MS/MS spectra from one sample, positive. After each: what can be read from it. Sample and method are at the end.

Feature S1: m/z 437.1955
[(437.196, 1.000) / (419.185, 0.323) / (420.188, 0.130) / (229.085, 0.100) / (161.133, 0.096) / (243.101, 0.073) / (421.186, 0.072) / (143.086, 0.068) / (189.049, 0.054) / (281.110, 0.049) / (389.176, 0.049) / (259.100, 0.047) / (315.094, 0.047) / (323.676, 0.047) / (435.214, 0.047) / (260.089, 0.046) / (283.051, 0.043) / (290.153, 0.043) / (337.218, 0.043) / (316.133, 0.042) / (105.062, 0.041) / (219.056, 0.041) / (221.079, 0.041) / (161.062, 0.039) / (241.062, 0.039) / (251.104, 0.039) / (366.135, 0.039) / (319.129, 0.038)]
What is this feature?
Best ion formula, uncertain: C24H30NaO6+. This ion alone may not settle the call. Retention time: 7.5 min.

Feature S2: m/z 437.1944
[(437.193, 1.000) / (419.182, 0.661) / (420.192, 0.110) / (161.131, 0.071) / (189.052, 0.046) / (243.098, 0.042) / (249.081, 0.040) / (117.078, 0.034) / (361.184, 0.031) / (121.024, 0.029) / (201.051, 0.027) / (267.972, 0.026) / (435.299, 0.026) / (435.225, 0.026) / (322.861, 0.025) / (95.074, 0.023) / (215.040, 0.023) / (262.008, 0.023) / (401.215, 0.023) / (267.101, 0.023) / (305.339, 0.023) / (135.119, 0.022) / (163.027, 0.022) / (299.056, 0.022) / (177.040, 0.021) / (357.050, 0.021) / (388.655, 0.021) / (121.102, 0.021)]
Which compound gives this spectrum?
Ion C24H30NaO6+, likely [M+Na]+ of C24H30O6; structure open. This ion alone may not settle the call. Retention time: 7.5 min.
Fragment ions: 189.052 C9H10NaO3+ | 201.051 C10H10NaO3+ | 243.098 C13H16NaO3+ | 361.184 C24H25O3+ (H5NaO3 lost) | 419.182 C24H28NaO5+ (H2O lost) | 437.193 C24H30NaO6+ (precursor)

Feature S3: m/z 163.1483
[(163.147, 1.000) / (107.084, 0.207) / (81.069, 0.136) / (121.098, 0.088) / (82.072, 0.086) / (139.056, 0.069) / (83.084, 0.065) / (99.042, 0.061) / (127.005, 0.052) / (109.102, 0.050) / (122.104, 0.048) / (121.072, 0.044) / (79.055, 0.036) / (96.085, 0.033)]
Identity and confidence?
Ion formula C12H19+; adduct and structure open. Retention time: 7.5 min.

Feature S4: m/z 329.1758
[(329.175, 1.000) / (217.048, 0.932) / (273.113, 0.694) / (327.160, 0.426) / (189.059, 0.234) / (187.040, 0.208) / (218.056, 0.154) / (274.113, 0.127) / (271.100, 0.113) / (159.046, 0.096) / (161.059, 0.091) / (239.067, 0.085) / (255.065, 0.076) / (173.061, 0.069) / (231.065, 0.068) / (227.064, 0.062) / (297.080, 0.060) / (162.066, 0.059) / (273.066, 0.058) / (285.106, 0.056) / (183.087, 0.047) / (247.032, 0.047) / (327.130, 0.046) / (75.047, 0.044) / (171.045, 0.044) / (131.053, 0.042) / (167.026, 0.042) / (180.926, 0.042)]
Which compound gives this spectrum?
Best ion formula, uncertain: C20H25O4+. This scan alone may not settle the call. Retention time: 7.6 min.

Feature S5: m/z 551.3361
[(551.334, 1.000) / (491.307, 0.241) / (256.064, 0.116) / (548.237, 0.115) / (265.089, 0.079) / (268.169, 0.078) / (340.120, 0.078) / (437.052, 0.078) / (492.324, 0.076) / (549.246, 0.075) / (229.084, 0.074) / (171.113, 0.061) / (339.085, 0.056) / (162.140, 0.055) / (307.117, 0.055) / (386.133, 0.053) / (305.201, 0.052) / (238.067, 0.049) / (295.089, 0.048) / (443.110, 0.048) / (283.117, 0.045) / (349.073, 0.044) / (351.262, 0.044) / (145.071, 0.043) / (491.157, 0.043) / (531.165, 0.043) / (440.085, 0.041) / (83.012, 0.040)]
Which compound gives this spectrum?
Ion formula C32H48NaO6+; adduct and structure open. This scan alone may not settle the call. Retention time: 7.6 min.

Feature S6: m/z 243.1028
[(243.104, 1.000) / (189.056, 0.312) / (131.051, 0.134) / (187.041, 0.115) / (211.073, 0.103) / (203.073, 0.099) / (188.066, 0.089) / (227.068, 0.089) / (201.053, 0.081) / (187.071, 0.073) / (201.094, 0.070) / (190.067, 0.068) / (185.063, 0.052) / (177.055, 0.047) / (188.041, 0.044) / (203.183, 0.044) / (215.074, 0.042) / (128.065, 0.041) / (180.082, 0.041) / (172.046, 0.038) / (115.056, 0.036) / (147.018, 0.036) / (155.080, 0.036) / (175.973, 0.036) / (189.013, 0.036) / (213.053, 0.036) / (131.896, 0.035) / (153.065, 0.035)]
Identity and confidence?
Best ion formula, uncertain: C15H15O3+. Retention time: 7.7 min.

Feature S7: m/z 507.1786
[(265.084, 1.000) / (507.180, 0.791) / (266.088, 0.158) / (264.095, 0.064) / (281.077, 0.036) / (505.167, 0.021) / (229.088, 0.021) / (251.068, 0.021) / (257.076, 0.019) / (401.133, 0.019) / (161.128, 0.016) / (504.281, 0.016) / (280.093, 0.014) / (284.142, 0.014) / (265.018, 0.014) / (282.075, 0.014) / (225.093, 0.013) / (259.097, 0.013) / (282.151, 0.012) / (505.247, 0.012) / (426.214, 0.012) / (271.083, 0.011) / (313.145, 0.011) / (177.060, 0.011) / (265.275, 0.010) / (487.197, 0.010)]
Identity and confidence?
Best ion formula, uncertain: C30H28NaO6+. This scan alone may not settle the call. Retention time: 7.7 min.
Fragment ions: 265.084 C15H14NaO3+ | 507.180 C30H28NaO6+ (precursor)

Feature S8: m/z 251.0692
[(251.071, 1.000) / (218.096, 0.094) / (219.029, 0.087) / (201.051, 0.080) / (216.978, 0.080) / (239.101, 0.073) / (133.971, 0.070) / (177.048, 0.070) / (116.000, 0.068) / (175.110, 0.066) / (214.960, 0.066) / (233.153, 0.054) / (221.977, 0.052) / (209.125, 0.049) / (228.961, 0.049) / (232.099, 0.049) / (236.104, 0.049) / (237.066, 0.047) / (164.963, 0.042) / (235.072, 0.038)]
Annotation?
Ion formula C14H12NaO3+; adduct and structure open. This ion alone may not settle the call. Retention time: 7.6 min.

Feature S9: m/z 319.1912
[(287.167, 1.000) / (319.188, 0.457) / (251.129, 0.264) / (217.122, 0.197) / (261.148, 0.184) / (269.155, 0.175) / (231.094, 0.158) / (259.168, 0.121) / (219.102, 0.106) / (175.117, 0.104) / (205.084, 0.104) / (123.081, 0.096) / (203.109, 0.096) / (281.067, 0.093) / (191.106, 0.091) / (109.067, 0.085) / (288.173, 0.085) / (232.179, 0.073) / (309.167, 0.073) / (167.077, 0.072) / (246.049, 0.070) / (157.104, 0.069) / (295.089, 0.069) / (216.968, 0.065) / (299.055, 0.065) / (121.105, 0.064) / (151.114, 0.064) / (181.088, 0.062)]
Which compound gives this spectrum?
Best ion formula, uncertain: C19H27O4+. Retention time: 7.5 min.
Fragment ions: 123.081 C8H11O+ | 181.088 C10H13O3+ | 191.106 C12H15O2+ | 203.109 C13H15O2+ | 217.122 C14H17O2+ | 219.102 C13H15O3+ | 251.129 C14H19O4+ (C5H8 lost) | 259.168 C17H23O2+ (C2H4O2 lost) | 261.148 C16H21O3+ (C3H6O lost) | 269.155 C18H21O2+ (CH6O2 lost) | 287.167 C18H23O3+ (CH4O lost) | 319.188 C19H27O4+ (precursor)

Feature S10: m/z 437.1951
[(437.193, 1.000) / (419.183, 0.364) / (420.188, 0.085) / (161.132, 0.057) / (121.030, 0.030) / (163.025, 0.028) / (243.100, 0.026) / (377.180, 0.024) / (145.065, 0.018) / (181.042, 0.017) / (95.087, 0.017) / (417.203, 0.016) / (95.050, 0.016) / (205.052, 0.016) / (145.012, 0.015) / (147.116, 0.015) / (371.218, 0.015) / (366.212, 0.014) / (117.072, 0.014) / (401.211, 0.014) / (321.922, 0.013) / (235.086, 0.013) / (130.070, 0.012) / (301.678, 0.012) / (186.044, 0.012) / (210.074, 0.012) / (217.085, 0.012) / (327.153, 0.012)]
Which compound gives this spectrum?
Best ion formula, uncertain: C24H30NaO6+. This ion alone may not settle the call. Retention time: 7.5 min.
Fragment ions: 95.050 C6H7O+ | 121.030 C7H5O2+ | 145.065 C10H9O+ | 161.132 C12H17+ | 163.025 C5H7O6+ | 419.183 C24H28NaO5+ (H2O lost) | 437.193 C24H30NaO6+ (precursor)

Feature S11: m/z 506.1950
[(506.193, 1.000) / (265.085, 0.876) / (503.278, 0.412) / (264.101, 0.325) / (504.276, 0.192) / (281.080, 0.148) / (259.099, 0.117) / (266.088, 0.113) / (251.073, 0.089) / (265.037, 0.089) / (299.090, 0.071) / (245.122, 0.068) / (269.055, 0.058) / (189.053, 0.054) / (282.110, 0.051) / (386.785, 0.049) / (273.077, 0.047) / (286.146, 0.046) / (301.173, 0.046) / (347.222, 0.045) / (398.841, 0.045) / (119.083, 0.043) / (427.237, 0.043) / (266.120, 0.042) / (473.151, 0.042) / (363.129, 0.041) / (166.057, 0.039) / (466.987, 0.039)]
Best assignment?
Best ion formula, uncertain: C30H29NNaO5+. This ion alone may not settle the call. Retention time: 7.7 min.
Fragment ions: 251.073 C16H11O3+ | 259.099 C15H15O4+ | 266.120 C17H16NO2+ | 273.077 C15H13O5+ | 282.110 C15H17NNaO3+ | 286.146 C17H20NO3+ | 506.193 C30H29NNaO5+ (precursor)

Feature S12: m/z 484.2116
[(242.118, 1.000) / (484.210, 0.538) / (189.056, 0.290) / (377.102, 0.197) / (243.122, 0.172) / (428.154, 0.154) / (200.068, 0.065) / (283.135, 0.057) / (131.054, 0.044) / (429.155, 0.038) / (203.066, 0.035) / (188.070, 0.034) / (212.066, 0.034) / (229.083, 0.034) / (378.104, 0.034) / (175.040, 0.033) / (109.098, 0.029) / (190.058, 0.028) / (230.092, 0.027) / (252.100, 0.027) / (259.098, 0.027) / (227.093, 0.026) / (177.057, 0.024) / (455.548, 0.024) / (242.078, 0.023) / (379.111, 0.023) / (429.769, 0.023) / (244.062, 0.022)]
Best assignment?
Best ion formula, uncertain: C30H30NO5+. Retention time: 7.7 min.
Fragment ions: 189.056 C11H9O3+ | 242.118 C15H16NO2+ | 283.135 C18H19O3+ | 428.154 C26H22NO5+ (C4H8 lost) | 484.210 C30H30NO5+ (precursor)

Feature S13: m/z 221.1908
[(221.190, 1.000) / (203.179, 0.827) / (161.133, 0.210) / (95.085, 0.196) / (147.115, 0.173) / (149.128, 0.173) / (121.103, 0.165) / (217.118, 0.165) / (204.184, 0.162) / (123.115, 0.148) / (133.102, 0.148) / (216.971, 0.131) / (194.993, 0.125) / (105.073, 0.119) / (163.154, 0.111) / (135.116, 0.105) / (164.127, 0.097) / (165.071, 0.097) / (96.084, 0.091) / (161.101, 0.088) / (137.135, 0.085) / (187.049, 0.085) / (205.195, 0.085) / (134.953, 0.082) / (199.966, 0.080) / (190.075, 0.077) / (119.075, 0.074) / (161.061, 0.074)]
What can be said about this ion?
Ion formula C15H25O+; adduct and structure open. Retention time: 7.4 min.

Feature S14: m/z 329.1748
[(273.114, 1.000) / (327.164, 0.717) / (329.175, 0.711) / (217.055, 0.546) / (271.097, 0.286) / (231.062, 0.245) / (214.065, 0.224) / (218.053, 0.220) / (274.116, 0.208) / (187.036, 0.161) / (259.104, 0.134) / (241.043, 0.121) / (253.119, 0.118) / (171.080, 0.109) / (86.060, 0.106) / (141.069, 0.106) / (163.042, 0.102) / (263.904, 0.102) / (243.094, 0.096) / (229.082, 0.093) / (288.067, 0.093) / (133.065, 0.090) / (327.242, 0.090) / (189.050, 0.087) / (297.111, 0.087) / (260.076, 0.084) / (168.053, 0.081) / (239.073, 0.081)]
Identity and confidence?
Best ion formula, uncertain: C20H25O4+. Some main peaks are unassigned, so the spectrum may be mixed. Retention time: 7.6 min.

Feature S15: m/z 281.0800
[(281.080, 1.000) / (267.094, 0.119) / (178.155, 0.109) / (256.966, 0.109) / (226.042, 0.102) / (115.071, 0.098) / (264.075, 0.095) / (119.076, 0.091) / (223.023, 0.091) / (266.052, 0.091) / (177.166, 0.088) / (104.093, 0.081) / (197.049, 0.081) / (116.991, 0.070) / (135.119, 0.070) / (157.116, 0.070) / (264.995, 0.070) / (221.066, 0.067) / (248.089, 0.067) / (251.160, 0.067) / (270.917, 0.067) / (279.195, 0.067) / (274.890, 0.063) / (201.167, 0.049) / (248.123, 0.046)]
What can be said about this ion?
Ion formula C15H14NaO4+; adduct and structure open. This ion alone may not settle the call. Retention time: 7.6 min.

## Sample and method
Species: Citrus sinensis
MS platform: maXis 4G
Preparation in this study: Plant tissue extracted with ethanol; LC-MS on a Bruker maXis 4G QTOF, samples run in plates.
Sample: health: Sick; material: Roots; strain: Parson Brown; genotype: rootstock: Sour Orange; hlb disease rating: 4.5
Title: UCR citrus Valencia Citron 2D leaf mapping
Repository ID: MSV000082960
